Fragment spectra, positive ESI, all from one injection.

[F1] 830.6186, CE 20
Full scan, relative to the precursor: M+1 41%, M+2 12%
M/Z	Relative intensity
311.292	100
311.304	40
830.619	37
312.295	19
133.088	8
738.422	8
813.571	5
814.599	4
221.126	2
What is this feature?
Composition C42H88NO14+; not identified further. A better scan would help confirm this. Elutes at 164 s.

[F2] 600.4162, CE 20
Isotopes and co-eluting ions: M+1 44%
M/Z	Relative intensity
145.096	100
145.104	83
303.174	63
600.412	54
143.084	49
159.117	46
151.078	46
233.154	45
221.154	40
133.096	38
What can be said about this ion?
Fragments with one fitting formula: 159.117 C12H15+, 145.096 C6H13N2O2+, 133.096 C5H13N2O2+. Elutes at 155 s.

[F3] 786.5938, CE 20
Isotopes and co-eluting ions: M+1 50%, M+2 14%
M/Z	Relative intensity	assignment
311.294	100	C20H39O2+
786.600	16	C40H84NO13+ (precursor)
312.298	10
133.086	7	C6H13O3+
769.571	5	C40H81O13+ (NH3 lost)
313.304	4
312.316	3
134.088	2
Which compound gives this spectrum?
[M+NH4]+ of C40H80O13; a weak lead is CCCCCCCCCCCCCCCCCC(=O)OCCOCCOCCOCCOCCOCCOCCOCCOCCOCCOCCO or something close to it. Confidence 0.65. Elutes at 166 s.
Candidates for C40H80O13 [M+NH4]+, with the chance of each: CCCCCCCCCCCCCCCCCC(=O)OCCOCCOCCOCCOCCOCCOCCOCCOCCOCCOCCO 65%; other 35%

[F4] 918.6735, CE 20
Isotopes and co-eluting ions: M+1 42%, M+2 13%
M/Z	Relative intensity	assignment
311.293	100	C20H39O2+
918.684	32
312.298	25
902.639	6	C45H92NO16+ (CH4 lost)
133.088	6
901.646	6	C46H93O16+ (NH3 lost)
133.080	5
355.327	4
177.116	4
903.667	2
Best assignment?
[M+NH4]+ of C46H92O16; a weak lead is CCCCCCCCCCCCCCCCCC(=O)OCCOCCOCCOCCOCCOCCOCCOCCOCCOCCOCCOCCOCCOCCO or something close to it. Confidence 0.54. Elutes at 161 s.
Candidates for C46H92O16 [M+NH4]+, with the chance of each: CCCCCCCCCCCCCCCCCC(=O)OCCOCCOCCOCCOCCOCCOCCOCCOCCOCCOCCOCCOCCOCCO 54%; other 46%

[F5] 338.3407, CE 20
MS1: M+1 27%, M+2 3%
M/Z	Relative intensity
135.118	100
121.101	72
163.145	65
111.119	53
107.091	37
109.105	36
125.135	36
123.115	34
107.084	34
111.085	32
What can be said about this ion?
Composition C22H44NO+; not identified further. Some main peaks are unassigned, so the spectrum may be mixed. Elutes at 200 s.

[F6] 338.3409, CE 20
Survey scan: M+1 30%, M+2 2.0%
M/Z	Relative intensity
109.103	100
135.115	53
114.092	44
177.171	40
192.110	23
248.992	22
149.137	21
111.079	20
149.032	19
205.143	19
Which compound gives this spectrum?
Tentative composition C22H44NO+. Some main peaks are unassigned, so the spectrum may be mixed. Elutes at 199 s.

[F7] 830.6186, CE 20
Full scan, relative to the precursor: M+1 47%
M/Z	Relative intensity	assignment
311.293	100	C20H39O2+
830.616	29	C42H88NO14+ (precursor)
312.292	15
133.086	8	C6H13O3+
177.108	5
813.597	5	C42H85O14+ (NH3 lost)
312.308	4
175.105	4
221.140	3
443.387	3
Which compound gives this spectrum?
[M+NH4]+ of C42H84O14; a weak lead is CCCCCCCCCCCCCCCCCC(=O)OCCOCCOCCOCCOCCOCCOCCOCCOCCOCCOCCOCCO or something close to it. Class: Fatty Acyls. Confidence 0.70. Elutes at 165 s.
Candidates for C42H84O14 [M+NH4]+, with the chance of each: CCCCCCCCCCCCCCCCCC(=O)OCCOCCOCCOCCOCCOCCOCCOCCOCCOCCOCCOCCO 70%; other 30%

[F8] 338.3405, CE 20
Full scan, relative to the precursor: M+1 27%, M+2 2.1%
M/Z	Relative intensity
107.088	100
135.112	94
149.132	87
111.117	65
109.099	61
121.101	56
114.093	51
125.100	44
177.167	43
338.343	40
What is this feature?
Composition C22H44NO+; not identified further. Some main peaks are unassigned, so the spectrum may be mixed. Elutes at 200 s.

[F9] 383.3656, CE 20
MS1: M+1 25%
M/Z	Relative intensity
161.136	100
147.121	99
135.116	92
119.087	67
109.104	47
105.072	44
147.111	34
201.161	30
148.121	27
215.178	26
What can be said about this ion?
Tentative composition C28H47+. Some main peaks are unassigned, so the spectrum may be mixed. Elutes at 196 s.

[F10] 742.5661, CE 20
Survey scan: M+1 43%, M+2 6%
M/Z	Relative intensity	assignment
311.293	100	C20H39O2+
312.299	19
742.576	8	C38H80NO12+ (precursor)
383.365	7	C28H47+
133.083	7
444.397	5
145.052	5
725.528	4
727.553	3
What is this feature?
[M+NH4]+ of C38H76O12; a weak lead is CCCCCCCCCCCCCCCCCC(=O)OCCOCCOCCOCCOCCOCCOCCOCCOCCOCCO or something close to it. Confidence 0.67. Elutes at 168 s.
Candidates for C38H76O12 [M+NH4]+, with the chance of each: CCCCCCCCCCCCCCCCCC(=O)OCCOCCOCCOCCOCCOCCOCCOCCOCCOCCO 67%; other 33%

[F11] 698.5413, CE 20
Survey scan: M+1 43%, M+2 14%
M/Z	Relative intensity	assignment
311.293	100	C20H39O2+
312.295	26
311.264	4
177.102	4
682.544	4
177.115	3
221.117	3
133.089	3
681.487	2
313.299	2
What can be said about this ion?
[M+NH4]+ of C36H72O11; a weak lead is CCCCCCCCCCCCCCCCCC(=O)OCCOCCOCCOCCOCCOCCOCCOCCOCCO or something close to it. Confidence 0.68. Elutes at 169 s.
Candidates for C36H72O11 [M+NH4]+, with the chance of each: CCCCCCCCCCCCCCCCCC(=O)OCCOCCOCCOCCOCCOCCOCCOCCOCCO 68%; other 32%

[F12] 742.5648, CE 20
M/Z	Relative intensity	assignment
311.294	100	C20H39O2+
312.289	16	C19H38NO2+
742.569	16	C38H80NO12+ (precursor)
383.371	7
384.376	7
725.543	6	C38H77O12+ (NH3 lost)
177.114	5
131.073	3
133.085	3
145.058	3
Best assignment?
[M+NH4]+ of C38H76O12; a weak lead is CCCCCCCCCCCCCCCCCC(=O)OCCOCCOCCOCCOCCOCCOCCOCCOCCOCCO or something close to it. Class: Fatty Acyls. Confidence 0.64. Elutes at 168 s.
Candidates for C38H76O12 [M+NH4]+, with the chance of each: CCCCCCCCCCCCCCCCCC(=O)OCCOCCOCCOCCOCCOCCOCCOCCOCCOCCO 64%; other 36%

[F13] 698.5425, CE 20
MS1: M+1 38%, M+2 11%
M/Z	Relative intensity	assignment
311.294	100	C20H39O2+
312.297	12
698.540	9	C36H76NO11+ (precursor)
312.186	3
133.089	2
What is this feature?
[M+NH4]+ of C36H72O11; a weak lead is CCCCCCCCCCCCCCCCCC(=O)OCCOCCOCCOCCOCCOCCOCCOCCOCCO or something close to it. Class: Fatty Acyls. Confidence 0.68. Elutes at 170 s.
Candidates for C36H72O11 [M+NH4]+, with the chance of each: CCCCCCCCCCCCCCCCCC(=O)OCCOCCOCCOCCOCCOCCOCCOCCOCCO 68%; other 32%

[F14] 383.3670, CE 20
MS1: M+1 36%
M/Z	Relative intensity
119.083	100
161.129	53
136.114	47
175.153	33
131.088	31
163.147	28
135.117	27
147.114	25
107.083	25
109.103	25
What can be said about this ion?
Tentative composition C28H47+. Some main peaks are unassigned, so the spectrum may be mixed. Elutes at 195 s.

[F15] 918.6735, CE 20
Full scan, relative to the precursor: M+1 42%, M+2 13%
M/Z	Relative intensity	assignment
311.293	100	C20H39O2+
918.673	48
312.300	18
133.086	10	C6H13O3+
901.658	6
221.132	5	C17H17+
605.524	5
903.647	4
177.113	4
916.666	2
Best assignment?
[M+NH4]+ of C46H92O16; a weak lead is CCCCCCCCCCCCCCCCCC(=O)OCCOCCOCCOCCOCCOCCOCCOCCOCCOCCOCCOCCOCCOCCO or something close to it. Confidence 0.53. Elutes at 161 s.
Candidates for C46H92O16 [M+NH4]+, with the chance of each: CCCCCCCCCCCCCCCCCC(=O)OCCOCCOCCOCCOCCOCCOCCOCCOCCOCCOCCOCCOCCOCCO 53%; other 47%

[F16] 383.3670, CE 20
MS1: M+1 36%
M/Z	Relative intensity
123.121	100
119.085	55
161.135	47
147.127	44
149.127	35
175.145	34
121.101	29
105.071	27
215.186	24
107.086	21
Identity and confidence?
Tentative composition C28H47+. A better scan would help confirm this. Some main peaks are unassigned, so the spectrum may be mixed. Elutes at 195 s.

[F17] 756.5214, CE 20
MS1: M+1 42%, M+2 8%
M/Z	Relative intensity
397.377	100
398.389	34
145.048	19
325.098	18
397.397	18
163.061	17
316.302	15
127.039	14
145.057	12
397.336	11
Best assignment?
C41H74NO11+; most likely C41H70O11 as [M+NH4]+. No structure assigned. Elutes at 176 s.

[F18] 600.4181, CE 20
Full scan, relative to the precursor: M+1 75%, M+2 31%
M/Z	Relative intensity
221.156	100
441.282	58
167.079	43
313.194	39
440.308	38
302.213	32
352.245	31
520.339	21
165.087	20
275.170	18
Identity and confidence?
Unassigned. Elutes at 187 s.

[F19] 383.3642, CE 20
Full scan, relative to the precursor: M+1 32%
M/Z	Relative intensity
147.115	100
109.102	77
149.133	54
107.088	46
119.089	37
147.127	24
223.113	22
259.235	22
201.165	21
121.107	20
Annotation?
Tentative composition C28H47+. Some main peaks are unassigned, so the spectrum may be mixed. Elutes at 197 s.

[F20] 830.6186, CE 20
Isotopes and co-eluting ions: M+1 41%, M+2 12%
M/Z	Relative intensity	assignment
311.295	100	C20H39O2+
830.622	29	C42H88NO14+ (precursor)
312.297	19
133.089	11
813.603	4
619.480	3
814.612	3
443.387	2
Best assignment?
[M+NH4]+ of C42H84O14; probably CCCCCCCCCCCCCCCCCC(=O)OCCOCCOCCOCCOCCOCCOCCOCCOCCOCCOCCOCCO or a near isomer. Confidence 0.70. Elutes at 164 s.
Candidates for C42H84O14 [M+NH4]+, with the chance of each: CCCCCCCCCCCCCCCCCC(=O)OCCOCCOCCOCCOCCOCCOCCOCCOCCOCCOCCOCCO 70%; other 30%

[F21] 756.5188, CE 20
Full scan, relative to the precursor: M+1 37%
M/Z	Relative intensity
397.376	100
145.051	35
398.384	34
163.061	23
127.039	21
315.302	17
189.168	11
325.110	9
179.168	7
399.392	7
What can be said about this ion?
Tentative composition C41H74NO11+. A better scan would help confirm this. Some main peaks are unassigned, so the spectrum may be mixed. Elutes at 176 s.

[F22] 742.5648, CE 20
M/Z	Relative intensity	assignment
311.295	100	C20H39O2+
312.302	24
312.287	13
383.369	10	C28H47+
742.564	9	C38H80NO12+ (precursor)
215.182	7
726.533	6	C37H76NO12+ (CH4 lost)
311.251	6
177.112	5	C8H17O4+
133.087	4
Identity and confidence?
[M+NH4]+ of C38H76O12; a weak lead is CCCCCCCCCCCCCCCCCC(=O)OCCOCCOCCOCCOCCOCCOCCOCCOCCOCCO or something close to it. Confidence 0.66. Elutes at 168 s.
Candidates for C38H76O12 [M+NH4]+, with the chance of each: CCCCCCCCCCCCCCCCCC(=O)OCCOCCOCCOCCOCCOCCOCCOCCOCCOCCO 66%; other 34%

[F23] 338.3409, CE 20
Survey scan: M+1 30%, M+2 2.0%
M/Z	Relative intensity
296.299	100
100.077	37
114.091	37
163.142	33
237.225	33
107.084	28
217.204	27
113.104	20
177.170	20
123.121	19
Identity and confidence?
Tentative composition C22H44NO+. Some main peaks are unassigned, so the spectrum may be mixed. Elutes at 199 s.

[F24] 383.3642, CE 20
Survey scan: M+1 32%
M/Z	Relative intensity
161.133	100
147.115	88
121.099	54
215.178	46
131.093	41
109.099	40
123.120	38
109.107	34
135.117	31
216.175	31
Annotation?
Fragments with one fitting formula: 161.133 C12H17+, 135.117 C10H15+. Elutes at 197 s.

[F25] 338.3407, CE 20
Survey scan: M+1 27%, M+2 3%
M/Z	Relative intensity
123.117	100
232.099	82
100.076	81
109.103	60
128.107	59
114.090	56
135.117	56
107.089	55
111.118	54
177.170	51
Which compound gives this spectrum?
Composition C22H44NO+; not identified further. Some main peaks are unassigned, so the spectrum may be mixed. Elutes at 199 s.

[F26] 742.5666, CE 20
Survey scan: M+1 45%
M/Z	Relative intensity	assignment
311.293	100	C20H39O2+
312.299	21
383.370	7	C28H47+
133.087	6	C6H13O3+
726.543	3
725.528	3
313.302	3
383.356	3
145.047	3
384.357	2
Which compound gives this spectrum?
[M+NH4]+ of C38H76O12; a weak lead is CCCCCCCCCCCCCCCCCC(=O)OCCOCCOCCOCCOCCOCCOCCOCCOCCOCCO or something close to it. Class: Fatty Acyls. Confidence 0.68. Elutes at 167 s.
Candidates for C38H76O12 [M+NH4]+, with the chance of each: CCCCCCCCCCCCCCCCCC(=O)OCCOCCOCCOCCOCCOCCOCCOCCOCCOCCO 68%; other 32%

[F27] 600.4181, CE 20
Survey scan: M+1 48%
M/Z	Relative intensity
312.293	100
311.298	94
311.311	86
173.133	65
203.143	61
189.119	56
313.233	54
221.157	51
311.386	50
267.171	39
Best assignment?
Fragments with one fitting formula: 173.133 C13H17+. Elutes at 152 s.

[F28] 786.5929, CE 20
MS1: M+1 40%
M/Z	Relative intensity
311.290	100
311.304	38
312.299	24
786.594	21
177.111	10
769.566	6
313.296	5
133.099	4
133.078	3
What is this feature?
Composition C40H84NO13+; not identified further. A better scan would help confirm this. Some main peaks are unassigned, so the spectrum may be mixed. Elutes at 166 s.

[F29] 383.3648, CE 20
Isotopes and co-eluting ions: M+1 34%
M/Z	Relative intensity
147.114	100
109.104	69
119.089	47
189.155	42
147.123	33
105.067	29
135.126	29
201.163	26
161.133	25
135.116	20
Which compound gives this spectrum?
Fragments with one fitting formula: 161.133 C12H17+, 135.116 C10H15+. Elutes at 196 s.

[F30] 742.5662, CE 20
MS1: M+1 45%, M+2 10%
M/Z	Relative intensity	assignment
311.295	100	C20H39O2+
312.301	29
742.566	20	C38H80NO12+ (precursor)
133.086	12	C6H13O3+
383.368	5	C28H47+
726.548	4
725.550	3
311.260	3
355.315	2
443.358	2
What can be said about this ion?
[M+NH4]+ of C38H76O12; a weak lead is CCCCCCCCCCCCCCCCCC(=O)OCCOCCOCCOCCOCCOCCOCCOCCOCCOCCO or something close to it. Confidence 0.68. Elutes at 167 s.
Candidates for C38H76O12 [M+NH4]+, with the chance of each: CCCCCCCCCCCCCCCCCC(=O)OCCOCCOCCOCCOCCOCCOCCOCCOCCOCCO 68%; other 32%

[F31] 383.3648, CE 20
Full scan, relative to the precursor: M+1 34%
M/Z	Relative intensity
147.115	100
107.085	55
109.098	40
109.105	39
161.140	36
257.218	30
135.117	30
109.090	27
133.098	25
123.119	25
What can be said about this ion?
Tentative composition C28H47+. A better scan would help confirm this. Some main peaks are unassigned, so the spectrum may be mixed. Elutes at 197 s.

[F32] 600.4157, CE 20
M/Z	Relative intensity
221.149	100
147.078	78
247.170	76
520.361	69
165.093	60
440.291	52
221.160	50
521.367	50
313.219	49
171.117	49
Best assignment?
Fragments with one fitting formula: 171.117 C13H15+. Elutes at 176 s.

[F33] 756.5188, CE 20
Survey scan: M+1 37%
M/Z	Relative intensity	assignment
397.384	100	C29H49+
398.382	35
145.045	11
145.053	10
127.040	9
275.224	9
161.139	8
398.402	7	C25H52NO2+
325.108	7	C19H17O5+
190.172	6
Best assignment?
C41H74NO11+; most likely C41H70O11 as [M+NH4]+. No structure assigned. A better scan would help confirm this. Confidence 0.74. Elutes at 177 s.
Candidates for C41H70O11 [M+NH4]+, with the chance of each: CCC(CCC(C)C1CCC2C3CC=C4CC(OC5OC(COC6OC(CO)C(O)C(O)C6O)C(O)C(O)C5O)CCC4(C)C3CCC12C)C(C)C 5%; CCC(CCC(C)C1CCC2C3CC=C4CC(OC5C(O)C(CO)OC(OC6(CO)OC(CO)C(O)C6O)C5O)CCC4(C)C3CCC12C)C(C)C 3%; CCC(CCC(C)C1CCC2C3CC=C4CC(OC5OC(CO)C(O)C(OC6OC(CO)C(O)C(O)C6O)C5O)CCC4(C)C3CCC12C)C(C)C 3%; other 89%

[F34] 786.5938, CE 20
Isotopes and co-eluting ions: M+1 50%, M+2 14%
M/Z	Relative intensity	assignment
311.294	100	C20H39O2+
312.295	27
786.592	19	C40H84NO13+ (precursor)
133.085	12	C6H13O3+
769.546	4
177.119	3
313.312	3
769.596	3
313.291	2
770.570	2
Annotation?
[M+NH4]+ of C40H80O13; a weak lead is CCCCCCCCCCCCCCCCCC(=O)OCCOCCOCCOCCOCCOCCOCCOCCOCCOCCOCCO or something close to it. Confidence 0.66. Elutes at 166 s.
Candidates for C40H80O13 [M+NH4]+, with the chance of each: CCCCCCCCCCCCCCCCCC(=O)OCCOCCOCCOCCOCCOCCOCCOCCOCCOCCOCCO 66%; other 34%

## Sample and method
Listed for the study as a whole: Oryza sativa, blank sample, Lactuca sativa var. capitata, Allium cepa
Acquired on: Waters Xevo G2 Q-Tof
This injection: organism: Ananas comosus; tissue: pericarp
Data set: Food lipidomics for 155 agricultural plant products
